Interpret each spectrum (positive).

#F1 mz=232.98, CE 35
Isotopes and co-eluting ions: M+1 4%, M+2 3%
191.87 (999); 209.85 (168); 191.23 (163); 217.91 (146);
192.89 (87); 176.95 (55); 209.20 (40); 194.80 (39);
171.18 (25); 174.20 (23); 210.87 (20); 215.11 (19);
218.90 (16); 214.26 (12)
Likely inorganic or metal-containing ion. A better scan would help confirm this. (p = 0.78). Observed at 4.2 min.

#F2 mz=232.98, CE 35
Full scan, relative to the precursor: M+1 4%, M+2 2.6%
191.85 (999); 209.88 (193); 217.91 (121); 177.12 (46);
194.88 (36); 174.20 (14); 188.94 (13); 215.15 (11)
Likely inorganic or metal-containing ion. A better scan would help confirm this. (p = 0.78). Observed at 4.3 min.

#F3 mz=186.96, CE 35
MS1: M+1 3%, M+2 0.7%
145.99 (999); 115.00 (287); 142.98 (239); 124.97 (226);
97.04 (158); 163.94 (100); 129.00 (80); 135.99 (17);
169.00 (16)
Likely inorganic or metal-containing ion. A better scan would help confirm this. (p = 0.78). Observed at 4.1 min.

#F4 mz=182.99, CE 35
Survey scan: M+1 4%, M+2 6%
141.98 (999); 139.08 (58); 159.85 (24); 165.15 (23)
Likely inorganic or metal-containing ion. (p = 0.65). Observed at 4.2 min.

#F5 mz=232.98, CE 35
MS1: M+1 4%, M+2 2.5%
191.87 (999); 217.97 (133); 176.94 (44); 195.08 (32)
Likely inorganic or metal-containing ion. (p = 0.65). Observed at 4.0 min.

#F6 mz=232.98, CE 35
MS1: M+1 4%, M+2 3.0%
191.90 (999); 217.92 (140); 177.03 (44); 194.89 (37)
Likely inorganic or metal-containing ion. A better scan would help confirm this. (p = 0.78). Observed at 3.9 min.

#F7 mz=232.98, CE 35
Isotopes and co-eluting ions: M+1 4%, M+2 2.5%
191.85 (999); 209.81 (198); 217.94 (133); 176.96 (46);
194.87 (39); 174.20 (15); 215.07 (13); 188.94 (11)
Likely inorganic or metal-containing ion. A better scan would help confirm this. (p = 0.78). Observed at 4.0 min.

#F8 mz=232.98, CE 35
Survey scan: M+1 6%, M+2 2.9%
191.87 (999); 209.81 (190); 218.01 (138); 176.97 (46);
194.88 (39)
Likely inorganic or metal-containing ion. (p = 0.65). Observed at 4.1 min.

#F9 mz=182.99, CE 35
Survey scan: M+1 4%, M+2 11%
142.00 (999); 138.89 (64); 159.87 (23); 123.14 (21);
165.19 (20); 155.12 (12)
Likely inorganic or metal-containing ion. A better scan would help confirm this. (p = 0.78). Observed at 4.1 min.

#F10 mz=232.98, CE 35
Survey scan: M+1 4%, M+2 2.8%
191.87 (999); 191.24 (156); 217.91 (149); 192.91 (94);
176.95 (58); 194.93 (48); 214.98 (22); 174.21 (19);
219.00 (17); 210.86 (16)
Likely inorganic or metal-containing ion. (p = 0.65). Observed at 4.3 min.

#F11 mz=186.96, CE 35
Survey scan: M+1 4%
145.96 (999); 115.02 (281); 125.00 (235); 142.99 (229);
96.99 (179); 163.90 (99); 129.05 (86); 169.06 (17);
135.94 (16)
Likely inorganic or metal-containing ion. A better scan would help confirm this. (p = 0.78). Observed at 4.0 min.

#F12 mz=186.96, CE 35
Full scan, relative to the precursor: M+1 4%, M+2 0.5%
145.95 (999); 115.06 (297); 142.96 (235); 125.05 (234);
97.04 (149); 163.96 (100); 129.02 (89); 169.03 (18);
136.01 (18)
Likely inorganic or metal-containing ion. A better scan would help confirm this. (p = 0.78). Observed at 4.2 min.

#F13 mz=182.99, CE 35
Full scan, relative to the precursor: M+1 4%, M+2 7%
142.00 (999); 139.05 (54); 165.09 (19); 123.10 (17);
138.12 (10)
Likely inorganic or metal-containing ion. A better scan would help confirm this. (p = 0.78). Observed at 4.4 min.

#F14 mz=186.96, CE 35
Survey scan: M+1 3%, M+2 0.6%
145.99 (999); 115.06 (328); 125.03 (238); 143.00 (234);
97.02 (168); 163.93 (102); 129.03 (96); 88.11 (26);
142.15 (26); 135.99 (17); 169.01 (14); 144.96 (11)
Likely inorganic or metal-containing ion. A better scan would help confirm this. (p = 0.78). Observed at 4.2 min.

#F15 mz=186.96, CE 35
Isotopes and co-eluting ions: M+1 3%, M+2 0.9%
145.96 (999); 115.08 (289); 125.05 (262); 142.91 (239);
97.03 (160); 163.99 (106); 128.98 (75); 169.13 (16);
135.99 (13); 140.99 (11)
Likely inorganic or metal-containing ion. A better scan would help confirm this. (p = 0.78). Observed at 4.4 min.

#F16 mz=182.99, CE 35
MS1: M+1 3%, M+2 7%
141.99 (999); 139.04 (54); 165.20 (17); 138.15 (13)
Likely inorganic or metal-containing ion. A better scan would help confirm this. (p = 0.78). Observed at 4.3 min.

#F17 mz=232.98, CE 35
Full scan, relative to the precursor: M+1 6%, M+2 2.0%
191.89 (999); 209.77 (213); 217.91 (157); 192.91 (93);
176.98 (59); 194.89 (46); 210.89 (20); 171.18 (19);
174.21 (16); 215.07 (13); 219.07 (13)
Likely inorganic or metal-containing ion. (p = 0.65). Observed at 4.4 min.

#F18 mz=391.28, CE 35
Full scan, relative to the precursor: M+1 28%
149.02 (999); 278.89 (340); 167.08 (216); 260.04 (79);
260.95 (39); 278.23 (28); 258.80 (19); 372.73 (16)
Best ion formula, uncertain: C24H39O4+. Observed at 4.4 min.

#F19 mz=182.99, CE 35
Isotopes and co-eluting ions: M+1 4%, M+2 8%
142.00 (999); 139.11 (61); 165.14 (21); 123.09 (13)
Likely inorganic or metal-containing ion. A better scan would help confirm this. (p = 0.78). Observed at 4.3 min.

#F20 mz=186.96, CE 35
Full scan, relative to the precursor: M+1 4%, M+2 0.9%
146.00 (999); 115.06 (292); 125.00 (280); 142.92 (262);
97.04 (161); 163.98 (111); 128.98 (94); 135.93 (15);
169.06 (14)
Likely inorganic or metal-containing ion. A better scan would help confirm this. (p = 0.78). Observed at 4.3 min.

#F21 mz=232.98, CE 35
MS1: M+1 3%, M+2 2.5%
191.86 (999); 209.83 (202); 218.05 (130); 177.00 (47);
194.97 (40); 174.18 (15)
Likely inorganic or metal-containing ion. (p = 0.65). Observed at 4.2 min.

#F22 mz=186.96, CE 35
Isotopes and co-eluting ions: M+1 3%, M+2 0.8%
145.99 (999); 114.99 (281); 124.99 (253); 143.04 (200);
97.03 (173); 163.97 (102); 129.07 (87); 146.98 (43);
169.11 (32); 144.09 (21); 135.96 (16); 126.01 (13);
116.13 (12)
Likely inorganic or metal-containing ion. A better scan would help confirm this. (p = 0.78). Observed at 4.1 min.

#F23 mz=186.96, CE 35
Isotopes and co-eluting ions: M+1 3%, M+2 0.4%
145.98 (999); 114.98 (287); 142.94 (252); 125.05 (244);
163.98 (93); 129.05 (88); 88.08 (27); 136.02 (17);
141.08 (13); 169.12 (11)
Likely inorganic or metal-containing ion. (p = 0.65). Observed at 4.3 min.

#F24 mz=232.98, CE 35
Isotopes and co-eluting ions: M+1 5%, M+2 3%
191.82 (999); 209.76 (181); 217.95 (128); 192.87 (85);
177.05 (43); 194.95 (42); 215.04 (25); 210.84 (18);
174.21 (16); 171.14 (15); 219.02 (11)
Likely inorganic or metal-containing ion. A better scan would help confirm this. (p = 0.78). Observed at 4.4 min.

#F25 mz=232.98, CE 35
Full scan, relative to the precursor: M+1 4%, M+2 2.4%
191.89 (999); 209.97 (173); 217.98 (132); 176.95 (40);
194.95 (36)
Likely inorganic or metal-containing ion. (p = 0.65). Observed at 4.1 min.

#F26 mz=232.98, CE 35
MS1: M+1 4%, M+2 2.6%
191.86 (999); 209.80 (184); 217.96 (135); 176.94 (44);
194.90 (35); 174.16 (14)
Likely inorganic or metal-containing ion. (p = 0.65). Observed at 4.0 min.

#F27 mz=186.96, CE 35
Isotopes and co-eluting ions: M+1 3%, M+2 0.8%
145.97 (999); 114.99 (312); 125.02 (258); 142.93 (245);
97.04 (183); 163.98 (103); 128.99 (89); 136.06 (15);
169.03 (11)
Likely inorganic or metal-containing ion. A better scan would help confirm this. (p = 0.78). Observed at 4.0 min.

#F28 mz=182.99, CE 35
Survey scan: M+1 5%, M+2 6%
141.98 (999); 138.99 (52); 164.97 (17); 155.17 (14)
Likely inorganic or metal-containing ion. (p = 0.65). Observed at 4.2 min.

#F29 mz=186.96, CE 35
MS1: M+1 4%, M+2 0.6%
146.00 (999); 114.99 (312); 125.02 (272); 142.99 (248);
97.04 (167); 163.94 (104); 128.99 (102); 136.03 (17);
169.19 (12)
Likely inorganic or metal-containing ion. A better scan would help confirm this. (p = 0.78). Observed at 3.9 min.

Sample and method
Listed for the study as a whole: Physcomitrium patens, blank sample
MS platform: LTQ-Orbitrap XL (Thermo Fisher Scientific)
Sample: strain: Gransden; organism: Physcomitrium patens; treatment: 18O treatment
Project: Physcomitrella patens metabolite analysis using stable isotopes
